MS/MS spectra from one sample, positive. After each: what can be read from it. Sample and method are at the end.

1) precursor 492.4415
57.0708, 75 = C4H9+ | 107.0496, 811 = C7H7O+ | 149.0598, 1000 = C9H9O2+ | 153.8434, 69 | 163.1126, 125 = C11H15O+ | 167.0703, 363 = C9H11O3+ | 249.2945, 81 | 365.9901, 72 | 419.3512, 163
ID: [M+NH4]+ of C31H54O3; a weak lead is octadecyl 3-(3-tert-butyl-4-hydroxyphenyl)propanoate, CCCCCCCCCCCCCCCCCCOC(=O)CCc1ccc(O)c(C(C)(C)C)c1 or something close to it. Elutes at 17.4 min.
Ranked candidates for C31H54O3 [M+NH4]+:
- octadecyl 3-(3-tert-butyl-4-hydroxyphenyl)propanoate, CCCCCCCCCCCCCCCCCCOC(=O)CCc1ccc(O)c(C(C)(C)C)c1, p=0.40
- tetradecyl 3-(3,5-ditert-butyl-4-hydroxyphenyl)propanoate, CCCCCCCCCCCCCCOC(=O)CCc1cc(C(C)(C)C)c(O)c(C(C)(C)C)c1, p=0.04
- none of these, p=0.56

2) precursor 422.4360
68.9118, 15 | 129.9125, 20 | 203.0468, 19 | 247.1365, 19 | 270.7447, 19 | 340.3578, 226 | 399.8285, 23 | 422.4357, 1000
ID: Tentative composition C28H56NO+. Elutes at 17.4 min.

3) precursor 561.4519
69.0706, 706 = C5H9+ | 81.0708, 1000 = C6H9+ | 95.0860, 967 = C7H11+ | 109.1018, 907 = C8H13+ | 123.1171, 557 = C9H15+ | 135.1171, 411 = C10H15+ | 145.1017, 435 = C11H13+ | 149.1329, 510 = C11H17+ | 173.1322, 446 | 543.4913, 538
ID: Tentative composition C35H61O5+. Elutes at 17.5 min.

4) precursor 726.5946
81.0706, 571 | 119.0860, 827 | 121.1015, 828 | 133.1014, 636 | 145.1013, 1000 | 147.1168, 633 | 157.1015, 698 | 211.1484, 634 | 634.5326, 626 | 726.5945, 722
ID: Low-mass fragments fit 157.1015 C12H13+, 133.1014 C10H13+, 121.1015 C9H13+, 119.0860 C9H11+, 81.0706 C6H9+. Elutes at 17.5 min.

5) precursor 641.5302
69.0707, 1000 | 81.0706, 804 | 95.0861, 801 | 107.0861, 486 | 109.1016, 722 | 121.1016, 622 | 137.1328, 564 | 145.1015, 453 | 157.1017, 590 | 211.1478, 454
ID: Low-mass fragments fit 157.1017 C12H13+, 145.1015 C11H13+, 137.1328 C10H17+, 121.1016 C9H13+, 109.1016 C8H13+, 107.0861 C8H11+, 95.0861 C7H11+, 81.0706 C6H9+. Elutes at 17.5 min.

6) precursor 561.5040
69.0708, 205 = C5H9+ | 81.0706, 280 = C6H9+ | 83.0863, 139 = C6H11+ | 95.0863, 240 = C7H11+ | 109.1017, 274 = C8H13+ | 121.1010, 177 = C9H13+ | 123.1170, 181 = C9H15+ | 147.1170, 151 = C11H15+ | 543.4886, 176 | 561.5042, 1000 = precursor
ID: Tentative composition C40H65O+. Elutes at 17.5 min.
Ranked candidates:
- CC(C)=CCCC(C)=CCCC(C)=CCCC(C)=CC=CC=C(C)CCC=C(C)CCC1=C(C)CCC(O)C1(C)C as [M+H]+, p=0.07
- CC(=CCO)CCC=C(C)CCC=C(C)CCC=C(C)CCC=C(C)CCC=C(C)CCC=C(C)CCC1OC1(C)C as [M+H-H2O]+, p=0.04
- none of these, p=0.89

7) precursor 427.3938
69.0707, 206 = C5H9+ | 81.0705, 338 = C6H9+ | 95.0861, 529 = C7H11+ | 109.1017, 407 = C8H13+ | 123.1169, 288 = C9H15+ | 137.1330, 240 = C10H17+ | 149.1325, 236 = C11H17+ | 177.1642, 192 = C13H21+ | 409.3836, 418 = C30H49+ loss of H2O | 427.3935, 1000 = precursor
ID: Ion C30H51O+, likely [M+H]+ of C30H50O; structure open. Elutes at 17.5 min.

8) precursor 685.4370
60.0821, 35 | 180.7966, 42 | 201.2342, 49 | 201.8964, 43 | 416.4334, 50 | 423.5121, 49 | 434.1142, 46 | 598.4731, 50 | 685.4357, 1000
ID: Tentative composition C42H63NaO4P+. Another ion of the same compound would help confirm this. Elutes at 17.8 min.

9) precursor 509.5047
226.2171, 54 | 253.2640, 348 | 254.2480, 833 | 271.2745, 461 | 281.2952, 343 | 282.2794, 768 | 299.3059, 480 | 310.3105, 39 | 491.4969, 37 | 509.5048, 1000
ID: Ion C32H65N2O2+, likely [M+H]+ of C32H64N2O2; structure open. Elutes at 17.9 min.

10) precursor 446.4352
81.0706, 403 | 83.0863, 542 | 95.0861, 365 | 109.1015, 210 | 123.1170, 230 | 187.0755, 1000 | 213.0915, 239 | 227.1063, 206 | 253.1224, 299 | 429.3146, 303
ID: Low-mass fragments fit 123.1170 C9H15+, 109.1015 C8H13+, 95.0861 C7H11+, 83.0863 C6H11+, 81.0706 C6H9+. Elutes at 17.9 min.

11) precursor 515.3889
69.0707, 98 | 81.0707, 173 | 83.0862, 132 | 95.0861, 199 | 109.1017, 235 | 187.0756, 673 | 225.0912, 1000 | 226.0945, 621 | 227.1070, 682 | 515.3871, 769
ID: Low-mass fragments fit 109.1017 C8H13+, 95.0861 C7H11+, 83.0862 C6H11+, 81.0707 C6H9+, 69.0707 C5H9+. Elutes at 18.0 min.

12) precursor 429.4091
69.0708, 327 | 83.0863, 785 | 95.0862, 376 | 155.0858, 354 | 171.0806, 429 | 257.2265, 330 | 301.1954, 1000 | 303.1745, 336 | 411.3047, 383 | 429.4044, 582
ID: Low-mass fragments fit 155.0858 C12H11+, 95.0862 C7H11+, 83.0863 C6H11+. Elutes at 18.0 min.

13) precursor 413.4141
71.0864, 83 = C5H11+ | 81.0706, 146 = C6H9+ | 83.0862, 96 = C6H11+ | 95.0861, 136 = C7H11+ | 109.1017, 105 = C8H13+ | 217.1954, 71 = C16H25+ loss of C14H28 | 231.2109, 80 = C17H27+ loss of C13H26 | 287.2733, 77 | 301.2891, 71 | 413.4147, 1000 = precursor
ID: Tentative composition C30H53+. Elutes at 18.0 min.

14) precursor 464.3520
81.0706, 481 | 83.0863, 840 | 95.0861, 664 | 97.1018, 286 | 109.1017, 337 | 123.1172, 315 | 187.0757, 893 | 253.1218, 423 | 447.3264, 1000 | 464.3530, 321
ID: Candidate ion formulas, none certain: C23H50N3O4S+ 0.10. Losses from the precursor: NH3 to 447.3264. Low-mass fragments fit 123.1172 C9H15+, 109.1017 C8H13+, 97.1018 C7H13+, 95.0861 C7H11+, 83.0863 C6H11+, 81.0706 C6H9+. Elutes at 18.0 min.

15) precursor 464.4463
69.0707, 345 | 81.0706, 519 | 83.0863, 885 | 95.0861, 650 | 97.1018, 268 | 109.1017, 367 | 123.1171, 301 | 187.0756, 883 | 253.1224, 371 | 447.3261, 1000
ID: Low-mass fragments fit 123.1171 C9H15+, 109.1017 C8H13+, 97.1018 C7H13+, 95.0861 C7H11+, 83.0863 C6H11+, 81.0706 C6H9+. Elutes at 18.0 min.

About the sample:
Sample origin: Halapricum desulfurican
Instrument: Q Exactive
Strain: HSR12-1
Material: archaeal cells, intact polar lipids
Study: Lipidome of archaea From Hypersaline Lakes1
